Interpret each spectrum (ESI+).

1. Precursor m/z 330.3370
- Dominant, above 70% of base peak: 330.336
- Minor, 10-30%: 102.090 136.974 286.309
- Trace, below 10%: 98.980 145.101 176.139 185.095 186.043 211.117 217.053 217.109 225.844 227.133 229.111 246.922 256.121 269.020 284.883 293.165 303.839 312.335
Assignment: Best ion formula, uncertain: C20H44NO2+. RT 541 s.

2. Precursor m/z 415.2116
- Dominant, above 70% of base peak: 119.085 [C9H11+]
- Minor, 10-30%: 104.063 107.085 [C8H11+] 120.091 135.079 [C9H11O+]
- Trace, below 10%: 91.052 103.053 [C8H7+] 117.070 [C9H9+] 119.047 133.063 133.105 136.085 158.947 161.132 [C12H17+] 213.170 217.874 225.124 236.940 239.047 273.229 295.190 [C17H27O4+ loss of C7H4O2] 313.207
Assignment: The ion is C24H31O6+. A better scan would help confirm this. RT 485 s.
Structure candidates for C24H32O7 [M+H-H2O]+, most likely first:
  0.14 COCC(Cc1ccc(OC)c(OC)c1)C(COC)Cc1cc(OC)c2c(c1)OCO2
  0.86 none of these

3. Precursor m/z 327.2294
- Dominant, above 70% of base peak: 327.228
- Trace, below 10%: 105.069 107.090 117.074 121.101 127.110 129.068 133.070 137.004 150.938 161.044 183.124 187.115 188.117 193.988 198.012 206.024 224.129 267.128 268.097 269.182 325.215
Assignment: Best ion formula, uncertain: C20H32NaO2+. A better scan would help confirm this. RT 627 s.

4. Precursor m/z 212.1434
- Dominant, above 70% of base peak: 120.080 [C8H10N+ loss of C7H8] 212.144 [C15H18N+ precursor]
- Major, 30-70%: 170.097 [C12H12N+ loss of C3H6]
- Minor, 10-30%: 93.056 109.061 118.062 121.080 124.079 135.104 152.950 152.959 156.076 168.080 [C12H10N+ loss of C3H8] 169.089 171.097 185.157 196.162 198.105
- Trace, below 10%: 91.052 96.993 113.969 152.062
Assignment: Ion C15H18N+, likely [M+H]+ of C15H17N; structure open. RT 606 s.

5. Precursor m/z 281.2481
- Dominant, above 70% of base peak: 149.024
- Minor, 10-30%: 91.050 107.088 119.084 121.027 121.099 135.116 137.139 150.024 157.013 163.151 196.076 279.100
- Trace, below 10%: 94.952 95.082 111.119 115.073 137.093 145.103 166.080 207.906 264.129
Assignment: The ion is C18H33O2+. A better scan would help confirm this. Some main peaks are unassigned, so the spectrum may be mixed. RT 635 s.

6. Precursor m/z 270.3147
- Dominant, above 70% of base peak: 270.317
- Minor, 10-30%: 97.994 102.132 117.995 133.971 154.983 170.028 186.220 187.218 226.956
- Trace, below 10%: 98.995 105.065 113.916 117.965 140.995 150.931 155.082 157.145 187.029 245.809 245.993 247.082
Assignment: Best ion formula, uncertain: C18H40N+. RT 504 s.

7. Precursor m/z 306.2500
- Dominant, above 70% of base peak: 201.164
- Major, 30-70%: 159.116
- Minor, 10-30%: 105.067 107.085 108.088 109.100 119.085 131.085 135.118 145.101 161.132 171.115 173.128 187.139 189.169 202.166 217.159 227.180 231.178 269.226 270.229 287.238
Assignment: Losses from the precursor: 2 H2O to 270.229. RT 628 s.

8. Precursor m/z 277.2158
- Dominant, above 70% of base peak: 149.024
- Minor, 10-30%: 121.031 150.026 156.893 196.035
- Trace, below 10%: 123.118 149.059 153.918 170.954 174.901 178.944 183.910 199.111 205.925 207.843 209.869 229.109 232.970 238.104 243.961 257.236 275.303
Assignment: Best ion formula, uncertain: C18H29O2+. The call may need more than this one scan. Some main peaks are unassigned, so the spectrum may be mixed. RT 617 s.

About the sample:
Acquired on: maXis
Sample: blank injection
Material: stool
Method: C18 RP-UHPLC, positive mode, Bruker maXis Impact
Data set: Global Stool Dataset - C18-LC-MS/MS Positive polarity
Tags: Stool
